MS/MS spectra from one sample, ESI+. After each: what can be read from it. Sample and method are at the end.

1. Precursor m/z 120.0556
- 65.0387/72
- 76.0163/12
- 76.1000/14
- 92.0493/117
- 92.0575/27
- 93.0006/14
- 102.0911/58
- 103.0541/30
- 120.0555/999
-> The ion is C6H6N3+. RT 2.8 min.

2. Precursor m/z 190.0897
- 55.0181/35
- 57.0702/24
- 58.9952/535 "C2H3S+"
- 61.0108/68 "C2H5S+"
- 67.0543/143 "C5H7+"
- 69.0699/88 "C5H9+"
- 72.0805/37
- 76.0215/150 "C2H6NS+"
- 79.9487/66
- 85.0106/56 "C4H5S+"
- 86.0964/710 "C5H12N+"
- 86.9898/297 "C3H3OS+"
- 88.0215/149 "C3H6NS+"
- 88.0390/53 "C3H6NO2+"
- 93.0699/21
- 97.9593/26
- 99.0263/25
- 101.0418/386 "C5H9S+ (loss of C3H7NO2)"
- 102.0373/32
- 105.0005/162 "C3H5O2S+ (loss of C5H11N)"
- 115.9699/115
- 127.0576/52 "C7H11S+ (loss of CH5NO2)"
- 138.9858/136
- 144.0842/283 "C7H14NS+ (loss of CH2O2)"
- 149.0232/26
- 153.9725/28
- 162.0540/30
- 166.9802/282
- 173.0630/999 "C8H13O2S+ (loss of NH3)"
- 190.0893/714 "precursor"
-> Tentatively 2-(2-methylpropyl)-1,3-thiazolidine-4-carboxylic acid, CC(C)CC1NC(C(=O)O)CS1 (C8H15NO2S, [M+H]+). RT 3.7 min.
Ranked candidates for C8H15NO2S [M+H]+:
  0.64 2-(2-methylpropyl)-1,3-thiazolidine-4-carboxylic acid, CC(C)CC1NC(C(=O)O)CS1
  0.05 2-butan-2-yl-1,3-thiazolidine-4-carboxylic acid, CCC(C)C1NC(C(=O)O)CS1
  0.31 not listed

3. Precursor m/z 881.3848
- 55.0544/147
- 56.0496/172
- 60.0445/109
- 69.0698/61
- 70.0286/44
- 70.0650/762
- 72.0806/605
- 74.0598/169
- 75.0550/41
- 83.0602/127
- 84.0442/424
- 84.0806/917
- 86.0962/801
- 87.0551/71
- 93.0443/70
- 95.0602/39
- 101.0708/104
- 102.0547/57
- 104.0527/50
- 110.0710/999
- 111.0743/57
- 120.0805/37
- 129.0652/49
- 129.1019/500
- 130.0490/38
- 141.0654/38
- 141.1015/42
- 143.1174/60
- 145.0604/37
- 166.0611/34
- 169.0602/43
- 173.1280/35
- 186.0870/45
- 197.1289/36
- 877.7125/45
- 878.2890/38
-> Small ions: 143.1174 C7H15N2O+, 129.1019 C6H13N2O+, 110.0710 C5H8N3+, 102.0547 C4H8NO2+, 101.0708 C4H9N2O+, 93.0443 C5H5N2+, 87.0551 C3H7N2O+, 86.0962 C5H12N+, 84.0806 C5H10N+, 84.0442 C4H6NO+, 83.0602 C4H7N2+, 74.0598 C3H8NO+, 72.0806 C4H10N+, 70.0650 C4H8N+, 69.0698 C5H9+, 60.0445 C2H6NO+, 56.0496 C3H6N+, 55.0544 C4H7+. Possible markers: 110.0710 (histidine immonium), 86.0962 (leucine or isoleucine immonium), 84.0806 (lysine or pipecolate immonium). No formula scored well. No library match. RT 4.1 min.

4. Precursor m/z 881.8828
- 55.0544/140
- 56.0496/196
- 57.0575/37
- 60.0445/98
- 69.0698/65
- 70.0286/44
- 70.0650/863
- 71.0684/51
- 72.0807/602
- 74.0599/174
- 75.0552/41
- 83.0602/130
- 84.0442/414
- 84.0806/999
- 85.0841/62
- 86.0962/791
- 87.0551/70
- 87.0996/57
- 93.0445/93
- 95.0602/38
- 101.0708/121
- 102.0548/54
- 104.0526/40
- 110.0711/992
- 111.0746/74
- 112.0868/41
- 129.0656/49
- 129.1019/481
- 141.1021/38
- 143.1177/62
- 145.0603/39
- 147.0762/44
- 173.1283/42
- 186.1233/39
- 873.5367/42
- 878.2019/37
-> Small ions: 143.1177 C7H15N2O+, 129.1019 C6H13N2O+, 110.0711 C5H8N3+, 102.0548 C4H8NO2+, 101.0708 C4H9N2O+, 93.0445 C5H5N2+, 87.0551 C3H7N2O+, 86.0962 C5H12N+, 84.0806 C5H10N+, 84.0442 C4H6NO+, 83.0602 C4H7N2+, 74.0599 C3H8NO+, 72.0807 C4H10N+, 70.0650 C4H8N+, 69.0698 C5H9+, 60.0445 C2H6NO+, 56.0496 C3H6N+, 55.0544 C4H7+. Possible markers: 110.0711 (histidine immonium), 86.0962 (leucine or isoleucine immonium), 84.0806 (lysine or pipecolate immonium). No formula scored well. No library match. RT 4.2 min.

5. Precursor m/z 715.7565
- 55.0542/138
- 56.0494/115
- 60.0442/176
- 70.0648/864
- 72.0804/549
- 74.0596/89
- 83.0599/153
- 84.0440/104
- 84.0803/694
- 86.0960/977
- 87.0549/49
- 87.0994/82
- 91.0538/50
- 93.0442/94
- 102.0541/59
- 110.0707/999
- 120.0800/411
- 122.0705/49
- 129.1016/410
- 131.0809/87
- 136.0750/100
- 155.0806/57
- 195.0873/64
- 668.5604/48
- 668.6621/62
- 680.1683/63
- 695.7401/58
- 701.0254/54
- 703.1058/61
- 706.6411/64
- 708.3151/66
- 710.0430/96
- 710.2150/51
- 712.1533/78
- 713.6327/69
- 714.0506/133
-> Small ions: 136.0750 C8H10NO+, 131.0809 C5H11N2O2+, 129.1016 C6H13N2O+, 110.0707 C5H8N3+, 93.0442 C5H5N2+, 91.0538 C7H7+, 86.0960 C5H12N+, 84.0803 C5H10N+, 84.0440 C4H6NO+, 83.0599 C4H7N2+, 74.0596 C3H8NO+, 72.0804 C4H10N+, 70.0648 C4H8N+, 60.0442 C2H6NO+, 56.0494 C3H6N+, 55.0542 C4H7+. Possible markers: 110.0707 (histidine immonium), 86.0960 (leucine or isoleucine immonium), 84.0803 (lysine or pipecolate immonium). Formula candidates: C47H95N4+ (score 0.09, explains 59%). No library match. RT 5.0 min.

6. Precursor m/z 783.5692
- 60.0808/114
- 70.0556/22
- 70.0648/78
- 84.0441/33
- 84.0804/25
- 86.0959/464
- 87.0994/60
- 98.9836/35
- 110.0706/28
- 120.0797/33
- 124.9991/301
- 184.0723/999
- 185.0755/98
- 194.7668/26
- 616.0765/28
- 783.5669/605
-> Small ions: 86.0959 C5H12N+, 70.0648 C4H8N+, 60.0808 C3H10N+. No formula scored well. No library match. RT 5.1 min.

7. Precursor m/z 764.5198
- 55.0542/80 "C4H7+"
- 57.0699/210 "C4H9+"
- 67.0540/276 "C5H7+"
- 69.0695/78 "C5H9+"
- 70.0648/38 "C4H8N+"
- 71.0851/126 "C5H11+"
- 79.0538/147 "C6H7+"
- 81.0694/190 "C6H9+"
- 83.0849/63 "C6H11+"
- 84.9954/35
- 85.1007/73 "C6H13+"
- 86.0959/49 "C5H12N+"
- 91.0537/234 "C7H7+"
- 93.0693/121 "C7H9+"
- 95.0487/45 "C6H7O+"
- 95.0850/166 "C7H11+"
- 105.0694/119 "C8H9+"
- 107.0850/70 "C8H11+"
- 109.1002/45 "C8H13+"
- 110.0703/35
- 117.0695/114 "C9H9+"
- 119.0847/110 "C9H11+"
- 129.0689/57 "C10H9+"
- 131.0846/71 "C10H11+"
- 172.0026/36
- 240.9294/46
- 577.1139/44
- 623.4966/638
- 636.5743/48
- 642.9813/43
- 764.5176/999 "precursor"
-> The ion is C43H75NO8P+. Likely class: Glycerophospholipids. RT 5.1 min.

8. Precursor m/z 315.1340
- 56.0347/26
- 57.0816/26
- 69.0701/37
- 203.1267/60
- 210.0919/40
- 211.0863/87 "C13H11N2O+"
- 212.0944/129 "C13H12N2O+•"
- 226.1117/42
- 227.1180/320 "C14H15N2O+ (loss of C3H4O3)"
- 239.0812/50 "C14H11N2O2+ (loss of C3H8O2)"
- 240.0887/999 "C14H12N2O2+•"
- 254.1040/51
- 255.1126/611 "C15H15N2O2+ (loss of C2H4O2)"
- 269.1281/144 "C16H17N2O2+ (loss of CH2O2)"
- 287.1384/161 "C16H19N2O3+ (loss of CO)"
- 297.0889/42
- 297.1228/811 "C17H17N2O3+ (loss of H2O)"
- 315.1336/383 "precursor"
-> [M+H]+ of C17H18N2O4; a weak lead is C=CC1=C(C)C(=O)NC1=Cc1[nH]c(C=O)c(CCC(=O)O)c1C or something close to it. RT 5.4 min.
Ranked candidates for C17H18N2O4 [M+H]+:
  0.22 C=CC1=C(C)C(=O)NC1=Cc1[nH]c(C=O)c(CCC(=O)O)c1C
  0.22 C=CC1=C(C)C(=Cc2[nH]c(C=O)c(CCC(=O)O)c2C)NC1=O
  0.56 not listed

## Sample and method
Organism or sample type: Mus musculus
Acquired on: Q Exactive
Study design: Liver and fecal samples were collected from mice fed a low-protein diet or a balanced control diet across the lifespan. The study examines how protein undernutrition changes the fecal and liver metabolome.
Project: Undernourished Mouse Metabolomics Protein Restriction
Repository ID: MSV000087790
